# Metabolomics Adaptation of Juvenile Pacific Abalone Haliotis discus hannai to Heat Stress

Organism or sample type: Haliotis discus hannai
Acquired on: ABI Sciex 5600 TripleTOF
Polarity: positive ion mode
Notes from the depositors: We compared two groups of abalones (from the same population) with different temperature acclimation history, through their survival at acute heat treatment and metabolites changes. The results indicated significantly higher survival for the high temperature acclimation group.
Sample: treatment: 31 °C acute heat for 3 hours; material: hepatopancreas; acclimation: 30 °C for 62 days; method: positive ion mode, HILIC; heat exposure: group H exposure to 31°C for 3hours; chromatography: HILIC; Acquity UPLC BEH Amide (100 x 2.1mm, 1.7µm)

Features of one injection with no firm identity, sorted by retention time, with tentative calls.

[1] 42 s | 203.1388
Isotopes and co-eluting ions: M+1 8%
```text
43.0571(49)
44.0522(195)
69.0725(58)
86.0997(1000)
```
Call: Best ion formula, uncertain: C9H19N2O3+. A better scan would help confirm this. Some main peaks are unassigned, so the spectrum may be mixed.

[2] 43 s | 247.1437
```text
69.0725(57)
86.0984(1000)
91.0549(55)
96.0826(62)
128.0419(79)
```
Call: Best ion formula, uncertain: C14H19N2O2+.

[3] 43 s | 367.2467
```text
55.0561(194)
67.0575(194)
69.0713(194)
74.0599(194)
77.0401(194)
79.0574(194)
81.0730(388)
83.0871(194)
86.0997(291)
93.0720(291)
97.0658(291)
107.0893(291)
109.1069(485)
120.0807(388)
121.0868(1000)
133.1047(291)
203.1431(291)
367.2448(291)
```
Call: Low-mass fragments fit 121.0868 C5H13O3+, 93.0720 C7H9+, 55.0561 C4H7+. No confident formula. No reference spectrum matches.

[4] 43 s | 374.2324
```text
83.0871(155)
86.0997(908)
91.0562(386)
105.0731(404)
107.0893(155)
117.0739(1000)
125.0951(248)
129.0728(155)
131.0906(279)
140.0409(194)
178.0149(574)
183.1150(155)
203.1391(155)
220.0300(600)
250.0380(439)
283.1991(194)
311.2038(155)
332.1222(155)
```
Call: Low-mass fragments fit 83.0871 C6H11+. No confident formula. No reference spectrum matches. The spectrum may be mixed.

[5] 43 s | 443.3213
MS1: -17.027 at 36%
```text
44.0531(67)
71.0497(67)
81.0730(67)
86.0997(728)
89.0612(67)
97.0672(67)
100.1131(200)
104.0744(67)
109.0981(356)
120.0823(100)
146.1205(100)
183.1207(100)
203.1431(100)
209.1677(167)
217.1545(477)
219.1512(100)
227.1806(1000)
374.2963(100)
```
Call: Best ion formula, uncertain: C22H43N4O5+. The call may need more than this one scan.

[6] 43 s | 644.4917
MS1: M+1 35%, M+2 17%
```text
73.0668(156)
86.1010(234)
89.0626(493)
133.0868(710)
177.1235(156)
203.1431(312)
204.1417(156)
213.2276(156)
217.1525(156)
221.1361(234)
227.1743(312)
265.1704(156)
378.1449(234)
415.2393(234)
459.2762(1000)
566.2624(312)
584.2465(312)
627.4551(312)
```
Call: Assigned ions: 221.1361 C17H17+, 203.1431 C14H19O+, 133.0868 C6H13O3+. Ion C32H70NO11+, likely [M+NH4]+ of C32H66O11; structure open.

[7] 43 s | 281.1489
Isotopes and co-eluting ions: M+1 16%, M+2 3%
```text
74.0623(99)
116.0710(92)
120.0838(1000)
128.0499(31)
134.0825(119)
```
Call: Best ion formula, uncertain: C14H21N2O4+. The call may need more than this one scan. Some main peaks are unassigned, so the spectrum may be mixed.

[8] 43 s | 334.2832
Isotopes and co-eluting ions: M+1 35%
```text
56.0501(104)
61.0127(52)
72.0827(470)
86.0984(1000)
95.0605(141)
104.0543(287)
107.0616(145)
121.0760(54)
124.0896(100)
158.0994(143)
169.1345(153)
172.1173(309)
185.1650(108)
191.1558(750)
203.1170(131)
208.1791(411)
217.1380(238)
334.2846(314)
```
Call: Low-mass fragments fit 86.0984 C5H12N+, 72.0827 C4H10N+, 56.0501 C3H6N+. Commonly read as 86.0984 (leucine or isoleucine immonium), though other structures fit. Formula candidates: C20H36N3O+, score 0.81. Top candidate: [M+H]+ of C20H35N3O. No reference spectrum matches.

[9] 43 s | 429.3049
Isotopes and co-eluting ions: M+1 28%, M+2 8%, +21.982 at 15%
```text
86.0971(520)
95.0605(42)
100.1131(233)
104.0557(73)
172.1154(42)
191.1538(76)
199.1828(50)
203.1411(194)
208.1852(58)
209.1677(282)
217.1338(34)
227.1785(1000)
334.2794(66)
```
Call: Low-mass fragments fit 100.1131 C6H14N+, 86.0971 C5H12N+. Commonly read as 86.0971 (leucine or isoleucine immonium), though other structures fit. No confident formula. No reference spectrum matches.

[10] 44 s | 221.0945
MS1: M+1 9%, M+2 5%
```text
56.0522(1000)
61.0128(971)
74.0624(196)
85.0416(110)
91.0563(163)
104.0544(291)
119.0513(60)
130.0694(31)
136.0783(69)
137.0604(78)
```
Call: Best ion formula, uncertain: C8H17N2O3S+. The call may need more than this one scan. Some main peaks are unassigned, so the spectrum may be mixed.

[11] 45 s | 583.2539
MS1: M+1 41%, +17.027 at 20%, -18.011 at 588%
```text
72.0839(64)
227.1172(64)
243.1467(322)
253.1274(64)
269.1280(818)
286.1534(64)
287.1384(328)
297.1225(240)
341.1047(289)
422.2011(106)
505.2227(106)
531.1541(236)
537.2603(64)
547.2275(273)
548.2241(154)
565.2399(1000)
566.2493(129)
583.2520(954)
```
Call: Losses from the precursor: H2O + NH3 to 548.2241. No confident formula. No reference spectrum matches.

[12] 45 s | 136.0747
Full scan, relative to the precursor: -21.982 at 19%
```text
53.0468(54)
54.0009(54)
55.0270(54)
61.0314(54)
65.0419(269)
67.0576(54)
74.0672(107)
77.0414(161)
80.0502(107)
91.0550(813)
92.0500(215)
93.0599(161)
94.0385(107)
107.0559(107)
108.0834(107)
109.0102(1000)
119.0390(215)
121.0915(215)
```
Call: Losses from the precursor: CH3NO to 91.0550. Best ion formula, uncertain: C8H10NO+. May be an in-source fragment.

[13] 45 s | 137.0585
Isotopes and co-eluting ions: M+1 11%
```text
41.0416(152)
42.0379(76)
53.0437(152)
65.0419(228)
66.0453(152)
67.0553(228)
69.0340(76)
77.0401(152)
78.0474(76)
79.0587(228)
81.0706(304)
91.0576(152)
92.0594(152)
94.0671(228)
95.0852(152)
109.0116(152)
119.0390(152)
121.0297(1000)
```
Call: Best ion formula, uncertain: C8H9O2+. May be an in-source fragment.

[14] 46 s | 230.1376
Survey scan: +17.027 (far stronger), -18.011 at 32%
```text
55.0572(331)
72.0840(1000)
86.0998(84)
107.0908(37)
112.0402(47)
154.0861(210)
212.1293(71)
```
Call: Best ion formula, uncertain: C11H20NO4+. Some main peaks are unassigned, so the spectrum may be mixed.

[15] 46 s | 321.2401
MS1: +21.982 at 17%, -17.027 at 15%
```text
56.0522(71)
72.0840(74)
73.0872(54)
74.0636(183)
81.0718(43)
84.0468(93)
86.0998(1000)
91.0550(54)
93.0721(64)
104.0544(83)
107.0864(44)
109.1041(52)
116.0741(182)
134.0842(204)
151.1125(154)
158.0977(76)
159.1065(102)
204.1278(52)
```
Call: Best ion formula, uncertain: C20H33O3+. A better scan would help confirm this. Some main peaks are unassigned, so the spectrum may be mixed.

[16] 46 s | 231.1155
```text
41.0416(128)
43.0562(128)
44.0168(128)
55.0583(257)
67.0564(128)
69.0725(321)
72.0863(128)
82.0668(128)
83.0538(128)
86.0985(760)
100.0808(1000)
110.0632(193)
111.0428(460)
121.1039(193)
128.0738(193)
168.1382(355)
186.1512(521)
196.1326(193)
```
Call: Best ion formula, uncertain: C10H19N2O2S+. The call may need more than this one scan. Some main peaks are unassigned, so the spectrum may be mixed.

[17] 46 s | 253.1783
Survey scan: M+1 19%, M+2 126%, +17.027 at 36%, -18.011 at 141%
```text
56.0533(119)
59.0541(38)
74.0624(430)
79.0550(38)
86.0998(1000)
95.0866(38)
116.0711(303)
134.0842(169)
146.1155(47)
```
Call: Best ion formula, uncertain: C15H25O3+. The call may need more than this one scan. Some main peaks are unassigned, so the spectrum may be mixed.

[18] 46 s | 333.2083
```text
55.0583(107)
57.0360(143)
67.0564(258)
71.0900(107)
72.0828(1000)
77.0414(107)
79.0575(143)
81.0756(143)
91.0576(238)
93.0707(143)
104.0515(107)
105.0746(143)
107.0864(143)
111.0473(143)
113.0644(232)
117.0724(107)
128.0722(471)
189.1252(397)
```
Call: Low-mass fragments fit 107.0864 C8H11+, 93.0707 C7H9+, 72.0828 C4H10N+. No confident formula. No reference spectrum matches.

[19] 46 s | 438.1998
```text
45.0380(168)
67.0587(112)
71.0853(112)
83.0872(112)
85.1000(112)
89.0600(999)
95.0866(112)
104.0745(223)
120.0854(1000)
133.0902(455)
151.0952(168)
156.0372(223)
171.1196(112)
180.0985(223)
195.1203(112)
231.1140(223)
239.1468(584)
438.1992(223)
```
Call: Low-mass fragments fit 89.0600 C4H9O2+, 83.0872 C6H11+, 71.0853 C5H11+. Commonly read as 89.0600 (polyethylene glycol unit), though other structures fit. No confident formula. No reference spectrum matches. The spectrum may be mixed.

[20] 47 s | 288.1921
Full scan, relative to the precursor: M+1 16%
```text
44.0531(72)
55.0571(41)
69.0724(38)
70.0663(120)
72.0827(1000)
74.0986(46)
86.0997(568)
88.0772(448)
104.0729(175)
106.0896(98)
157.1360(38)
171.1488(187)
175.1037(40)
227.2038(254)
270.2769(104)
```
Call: Ion C13H26N3O4+, likely [M+CH3CN+H]+ of C11H22N2O4; structure open. Likely class: Carboxylic acids and derivatives. Another ion of the same compound would help confirm this.

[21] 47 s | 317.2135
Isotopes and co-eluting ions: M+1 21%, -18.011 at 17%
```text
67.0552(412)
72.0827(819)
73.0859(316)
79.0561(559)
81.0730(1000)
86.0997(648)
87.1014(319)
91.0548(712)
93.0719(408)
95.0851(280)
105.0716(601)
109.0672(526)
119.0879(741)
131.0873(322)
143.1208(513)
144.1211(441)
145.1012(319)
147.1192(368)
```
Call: Low-mass fragments fit 105.0716 C8H9+, 79.0561 C6H7+, 72.0827 C4H10N+. No confident formula. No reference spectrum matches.

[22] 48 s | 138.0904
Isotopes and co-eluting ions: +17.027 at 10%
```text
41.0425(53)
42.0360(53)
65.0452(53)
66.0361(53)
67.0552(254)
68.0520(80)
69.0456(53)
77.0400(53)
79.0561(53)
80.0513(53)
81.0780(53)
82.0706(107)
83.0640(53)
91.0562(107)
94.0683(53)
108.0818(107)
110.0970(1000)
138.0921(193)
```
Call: Losses from the precursor: CO to 110.0970, CH2O to 108.0818. Ion C8H12NO+, likely [M+H]+ of C8H11NO; structure open.

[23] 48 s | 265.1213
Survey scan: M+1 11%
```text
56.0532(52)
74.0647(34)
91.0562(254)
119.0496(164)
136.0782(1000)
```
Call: Formula candidates: C10H21N2O4S+, score 0.37. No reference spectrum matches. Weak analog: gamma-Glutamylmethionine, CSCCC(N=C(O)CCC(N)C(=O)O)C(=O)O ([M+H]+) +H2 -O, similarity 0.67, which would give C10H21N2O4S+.

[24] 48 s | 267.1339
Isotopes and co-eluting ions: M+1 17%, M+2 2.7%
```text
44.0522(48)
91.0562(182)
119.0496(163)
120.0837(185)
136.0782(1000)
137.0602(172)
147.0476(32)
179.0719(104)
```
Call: Main product ions: 137.0602 C8H9O2+, 136.0782 C8H10NO+, 119.0496 C8H7O+, 91.0562 C7H7+. [M+H]+ of C13H18N2O4; a weak lead is COC(=O)C(Cc1ccc(O)cc1)NC(=O)C(C)N or something close to it. Likely class: Carboxylic acids and derivatives.
Structure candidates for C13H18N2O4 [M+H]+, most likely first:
  COC(=O)C(Cc1ccc(O)cc1)NC(=O)C(C)N 59%
  CNCC(=O)NC(Cc1ccc(O)cc1)C(=O)OC 4%
  other 37%

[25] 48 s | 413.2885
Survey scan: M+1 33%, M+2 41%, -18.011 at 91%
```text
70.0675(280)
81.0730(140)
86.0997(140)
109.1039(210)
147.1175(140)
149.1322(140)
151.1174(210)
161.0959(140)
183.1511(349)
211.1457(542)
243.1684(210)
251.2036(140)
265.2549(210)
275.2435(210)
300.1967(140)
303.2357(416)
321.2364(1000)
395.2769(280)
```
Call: Formula candidates: C24H37N4O2+, score 0.16; C23H42ClN2O2+, score 0.15. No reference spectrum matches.
